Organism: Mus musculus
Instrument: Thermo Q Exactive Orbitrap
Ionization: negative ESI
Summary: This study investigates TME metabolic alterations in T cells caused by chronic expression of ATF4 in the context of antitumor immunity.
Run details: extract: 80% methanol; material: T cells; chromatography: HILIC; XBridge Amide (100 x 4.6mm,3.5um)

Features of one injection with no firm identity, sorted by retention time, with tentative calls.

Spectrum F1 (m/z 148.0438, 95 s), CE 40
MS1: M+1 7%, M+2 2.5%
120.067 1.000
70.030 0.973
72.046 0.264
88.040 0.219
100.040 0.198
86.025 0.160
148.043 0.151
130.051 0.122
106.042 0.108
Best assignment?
Composition C5H10NO2S-; not identified further. Class: Carboxylic acids and derivatives.
Peaks:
- 148.043 precursor
- 100.040 C4H6NO2- (loss of CH4S)
- 88.040 C3H6NO2- (loss of C2H4S)
- 86.025 C3H4NO2- (loss of C2H6S)
- 72.046 C3H6NO- (loss of C2H4OS)
- 70.030 C3H4NO- (loss of C2H6OS)

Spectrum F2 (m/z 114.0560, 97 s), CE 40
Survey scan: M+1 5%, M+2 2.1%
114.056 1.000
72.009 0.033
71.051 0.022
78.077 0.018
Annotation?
Ion C5H8NO2-, likely [M-H]- of C5H9NO2; structure open.
Peaks:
- 114.056 precursor
- 72.009 C2H2NO2- (loss of C3H6)
- 71.051 C4H7O- (loss of HNCO)

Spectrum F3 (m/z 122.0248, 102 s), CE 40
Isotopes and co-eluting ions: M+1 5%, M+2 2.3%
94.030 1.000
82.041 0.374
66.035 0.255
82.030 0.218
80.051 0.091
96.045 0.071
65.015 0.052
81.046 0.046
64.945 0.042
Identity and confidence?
Ion C6H4NO2-, likely [M-H]- of C6H5NO2; structure open.
Peaks:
- 94.030 C5H4NO- (loss of CO)
- 66.035 C4H4N- (loss of C2O2)

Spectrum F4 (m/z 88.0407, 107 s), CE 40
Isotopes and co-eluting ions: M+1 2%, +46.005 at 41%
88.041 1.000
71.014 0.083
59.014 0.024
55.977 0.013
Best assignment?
Tentative composition C3H6NO2-.
Chance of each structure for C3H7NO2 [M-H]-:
- Alanine, CC(N)C(=O)O 6%
- 3-amino-2-hydroxypropanal, NCC(O)C=O (in silico) 4%
- beta-Alanine, NCCC(=O)O 3%
- other 87%
Peaks:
- 88.041 precursor
- 71.014 C3H3O2- (loss of NH3)
- 59.014 C2H3O2- (loss of CH3N)

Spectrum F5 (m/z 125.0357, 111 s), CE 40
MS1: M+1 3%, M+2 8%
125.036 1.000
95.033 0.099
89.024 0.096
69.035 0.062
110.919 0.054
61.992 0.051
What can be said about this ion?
Composition C5H5N2O2-; not identified further. This scan alone may not settle the call.

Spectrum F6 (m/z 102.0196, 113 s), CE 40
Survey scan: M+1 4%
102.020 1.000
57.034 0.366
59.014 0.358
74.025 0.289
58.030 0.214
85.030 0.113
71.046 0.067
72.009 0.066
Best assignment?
Composition C3H4NO3-; not identified further. Class: Carboxylic acids and derivatives.
Peaks:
- 102.020 precursor
- 74.025 C2H4NO2- (loss of CO)
- 72.009 C2H2NO2- (loss of CH2O)
- 59.014 C2H3O2- (loss of HNCO)
- 58.030 C2H4NO- (loss of CO2)

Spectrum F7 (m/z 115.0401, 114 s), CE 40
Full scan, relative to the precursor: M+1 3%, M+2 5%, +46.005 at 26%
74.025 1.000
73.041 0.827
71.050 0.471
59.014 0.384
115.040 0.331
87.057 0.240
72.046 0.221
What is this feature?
Ion C5H7O3-, likely [M-H]- of C5H8O3; structure open. Much of the strong signal is not assigned to this ion.

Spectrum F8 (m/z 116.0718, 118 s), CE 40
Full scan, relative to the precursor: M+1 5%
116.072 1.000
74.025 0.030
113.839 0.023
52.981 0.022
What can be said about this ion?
Tentative composition C5H10NO2-.
